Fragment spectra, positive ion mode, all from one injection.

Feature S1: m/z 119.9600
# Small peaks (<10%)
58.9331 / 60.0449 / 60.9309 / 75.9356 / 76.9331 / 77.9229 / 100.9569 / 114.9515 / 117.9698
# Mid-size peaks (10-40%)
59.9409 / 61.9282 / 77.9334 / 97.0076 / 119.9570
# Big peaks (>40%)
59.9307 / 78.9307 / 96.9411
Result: Reads as inorganic or metal-containing ion. Observed at 14 s.

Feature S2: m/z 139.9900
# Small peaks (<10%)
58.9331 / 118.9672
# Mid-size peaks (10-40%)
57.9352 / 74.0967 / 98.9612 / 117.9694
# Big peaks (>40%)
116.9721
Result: Reads as inorganic or metal-containing ion. Observed at 14 s.

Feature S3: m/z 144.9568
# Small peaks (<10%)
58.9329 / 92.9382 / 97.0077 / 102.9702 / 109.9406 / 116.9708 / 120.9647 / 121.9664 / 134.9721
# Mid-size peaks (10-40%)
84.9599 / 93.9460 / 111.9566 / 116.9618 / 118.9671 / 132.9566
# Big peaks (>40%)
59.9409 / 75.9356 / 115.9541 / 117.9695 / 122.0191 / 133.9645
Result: Reads as inorganic or metal-containing ion. Observed at 15 s.

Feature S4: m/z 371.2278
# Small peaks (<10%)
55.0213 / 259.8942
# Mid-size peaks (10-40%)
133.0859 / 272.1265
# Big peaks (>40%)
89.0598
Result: Tentative formulas, best first: C16H35O9+ (score 0.59, explains 79%). The first would be C16H34O9 as [M+H]+. If C16H35O9+: main product ions: 133.0859 C6H13O3+, 89.0598 C4H9O2+. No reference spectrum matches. Observed at 115 s.

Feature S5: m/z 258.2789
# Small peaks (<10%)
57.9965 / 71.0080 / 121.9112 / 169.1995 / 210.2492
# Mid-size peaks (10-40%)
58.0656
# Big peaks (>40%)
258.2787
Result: The ion is C16H36NO+. Observed at 136 s.

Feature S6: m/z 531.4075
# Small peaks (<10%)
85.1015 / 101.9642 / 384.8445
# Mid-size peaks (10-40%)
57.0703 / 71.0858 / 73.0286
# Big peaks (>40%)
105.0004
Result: Ion formula probably C30H59O5S+. Class: Carboxylic acids and derivatives. Observed at 201 s.
Fragment ions: 105.0004 = C3H5O2S+ | 85.1015 = C6H13+ | 73.0286 = C3H5O2+ | 71.0858 = C5H11+ | 57.0703 = C4H9+
Chance of each structure for C30H58O5S [M+H]+: Didodecyl 3,3'-sulphinylbispropionate, CCCCCCCCCCCCOC(=O)CC[S+]([O-])CCC(=O)OCCCCCCCCCCCC, p=28% | CCCCCCCCCCCCOC(=O)CCSCCC(=O)OCCCCCCCCCCCCO (in silico), p=3% | other, p=69%

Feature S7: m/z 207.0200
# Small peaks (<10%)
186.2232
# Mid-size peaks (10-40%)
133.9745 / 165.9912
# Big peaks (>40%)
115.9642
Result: Reads as inorganic or metal-containing ion. Observed at 274 s.

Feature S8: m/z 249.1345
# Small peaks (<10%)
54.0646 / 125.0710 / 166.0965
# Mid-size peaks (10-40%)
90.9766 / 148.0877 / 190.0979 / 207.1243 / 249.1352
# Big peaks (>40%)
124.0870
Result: Ion formula probably C12H17N4O2+. Observed at 349 s.
Fragment ions: 249.1352 = precursor | 207.1243 = C10H15N4O+ | 190.0979 = C10H12N3O+ | 148.0877 = C8H10N3+ | 125.0710 = C6H9N2O+ | 124.0870 = C6H10N3+

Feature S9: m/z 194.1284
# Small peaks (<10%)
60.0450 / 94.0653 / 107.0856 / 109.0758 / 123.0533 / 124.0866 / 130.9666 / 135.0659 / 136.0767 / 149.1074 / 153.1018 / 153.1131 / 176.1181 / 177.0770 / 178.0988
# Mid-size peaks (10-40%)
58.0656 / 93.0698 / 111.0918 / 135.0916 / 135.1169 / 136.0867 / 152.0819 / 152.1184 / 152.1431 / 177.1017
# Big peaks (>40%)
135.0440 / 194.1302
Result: Ion formula probably C10H16N3O+. Observed at 351 s.
Fragment ions: 194.1302 = precursor | 177.1017 = C10H13N2O+ | 152.1184 = C8H14N3+ | 152.0819 = C7H10N3O+ | 149.1074 = C9H13N2+ | 136.0867 = C7H10N3+ | 136.0767 = C8H10NO+ | 135.0916 = C8H11N2+ | 124.0866 = C6H10N3+ | 111.0918 = C6H11N2+ | 107.0856 = C8H11+ | 93.0698 = C7H9+ | 58.0656 = C3H8N+

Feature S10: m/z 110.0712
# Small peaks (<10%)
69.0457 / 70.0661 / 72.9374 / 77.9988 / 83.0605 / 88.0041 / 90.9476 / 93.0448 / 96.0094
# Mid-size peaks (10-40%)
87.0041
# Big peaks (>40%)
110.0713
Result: Ion formula probably C5H8N3+. Observed at 352 s.
Fragment ions: 110.0713 = precursor | 93.0448 = C5H5N2+ | 83.0605 = C4H7N2+ | 70.0661 = C4H8N+ | 69.0457 = C3H5N2+

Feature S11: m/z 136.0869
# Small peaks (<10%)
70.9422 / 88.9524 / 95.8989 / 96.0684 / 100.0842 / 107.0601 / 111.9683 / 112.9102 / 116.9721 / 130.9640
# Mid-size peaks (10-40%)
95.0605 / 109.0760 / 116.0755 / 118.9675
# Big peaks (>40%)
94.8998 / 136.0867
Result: Ion formula probably C7H10N3+. Observed at 357 s.

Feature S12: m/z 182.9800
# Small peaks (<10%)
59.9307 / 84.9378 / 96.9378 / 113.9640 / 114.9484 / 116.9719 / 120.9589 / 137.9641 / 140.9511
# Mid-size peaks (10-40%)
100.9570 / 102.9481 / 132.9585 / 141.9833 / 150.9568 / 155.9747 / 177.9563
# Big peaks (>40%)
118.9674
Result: Reads as inorganic or metal-containing ion. Observed at 357 s.

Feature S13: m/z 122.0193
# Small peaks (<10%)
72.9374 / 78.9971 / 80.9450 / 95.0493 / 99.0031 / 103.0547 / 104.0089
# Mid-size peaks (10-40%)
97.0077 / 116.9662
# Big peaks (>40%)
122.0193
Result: Mass differences fit H2O to 104.0089. No confident formula. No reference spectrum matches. Observed at 559 s.

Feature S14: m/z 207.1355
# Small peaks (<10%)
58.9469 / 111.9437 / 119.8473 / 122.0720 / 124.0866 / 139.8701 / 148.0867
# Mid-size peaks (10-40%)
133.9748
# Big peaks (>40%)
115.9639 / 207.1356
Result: No confident formula. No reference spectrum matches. Observed at 616 s.

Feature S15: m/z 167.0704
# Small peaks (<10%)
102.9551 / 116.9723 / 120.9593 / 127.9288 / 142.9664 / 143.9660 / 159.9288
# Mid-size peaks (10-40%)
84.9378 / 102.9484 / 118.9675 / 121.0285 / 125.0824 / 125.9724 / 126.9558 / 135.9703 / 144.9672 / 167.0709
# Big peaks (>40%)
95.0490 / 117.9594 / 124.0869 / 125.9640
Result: Ion C9H11O3+, likely [M+H]+ of C9H10O3; structure open. Much of the strong signal is not assigned to this ion. Observed at 629 s.

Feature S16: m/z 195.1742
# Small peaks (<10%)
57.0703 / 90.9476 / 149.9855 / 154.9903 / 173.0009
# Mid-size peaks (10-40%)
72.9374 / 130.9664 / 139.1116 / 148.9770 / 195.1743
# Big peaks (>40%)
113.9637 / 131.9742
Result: Ion formula probably C13H23O+. This spectrum alone may not be enough to confirm it. Much of the strong signal is not assigned to this ion. Observed at 633 s.

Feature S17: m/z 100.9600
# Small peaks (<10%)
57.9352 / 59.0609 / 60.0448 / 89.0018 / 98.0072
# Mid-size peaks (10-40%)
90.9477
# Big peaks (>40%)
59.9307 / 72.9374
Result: Reads as inorganic or metal-containing ion. Observed at 851 s.

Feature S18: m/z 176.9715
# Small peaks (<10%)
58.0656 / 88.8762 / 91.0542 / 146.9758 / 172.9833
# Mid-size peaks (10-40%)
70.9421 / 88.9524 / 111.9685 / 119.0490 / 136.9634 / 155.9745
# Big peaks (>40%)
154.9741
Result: Reads as inorganic or metal-containing ion. Observed at 852 s.

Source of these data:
Instrument: Q Exactive
Run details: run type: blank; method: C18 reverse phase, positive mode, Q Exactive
Data set: ONR Primary - Stool
Accession: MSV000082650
